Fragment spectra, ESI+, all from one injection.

{"title": "F1", "precursor_mz": 414.1392, "data": [[169.050, 57, "C8H9O4+"], [287.128, 38, "C17H19O4+"], [315.123, 54], [333.097, 48, "C17H17O7+ (loss of CH7NO3)"], [333.134, 65], [351.108, 39, "C17H19O8+ (loss of CH5NO2)"], [361.129, 69], [379.102, 67, "C18H19O9+ (loss of H2O + NH3)"], [379.140, 100], [397.151, 55]]}
-> Ion C18H24NO10+, likely [M+NH4]+ of C18H20O10; structure open. Estimated probability 0.89. Eluted at 210 s.

{"title": "F2", "precursor_mz": 470.1651, "precursor_charge": "1+", "data": [[343.118, 38, "C19H19O6+"], [371.110, 39], [389.120, 77], [399.151, 32], [407.133, 47, "C20H23O9+ (loss of CH5NO2)"], [417.109, 52], [417.168, 35], [435.124, 100], [453.138, 68], [470.163, 44, "precursor"]]}
-> Ion C21H28NO11+, likely [M+NH4]+ of C21H24O11; structure open. Estimated probability 0.96. Eluted at 213 s.

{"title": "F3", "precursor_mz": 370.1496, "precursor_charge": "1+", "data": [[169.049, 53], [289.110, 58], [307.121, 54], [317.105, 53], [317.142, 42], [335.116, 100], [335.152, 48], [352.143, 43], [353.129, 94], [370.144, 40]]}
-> Ion formula C17H24NO8+; adduct and structure open. This scan alone may not settle the call. Eluted at 208 s.

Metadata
Source given for the study: environmental samples
Acquired on: Q Exactive
Preparation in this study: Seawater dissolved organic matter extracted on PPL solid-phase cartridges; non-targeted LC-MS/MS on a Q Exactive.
Extract: PPL solid-phase extraction
Material: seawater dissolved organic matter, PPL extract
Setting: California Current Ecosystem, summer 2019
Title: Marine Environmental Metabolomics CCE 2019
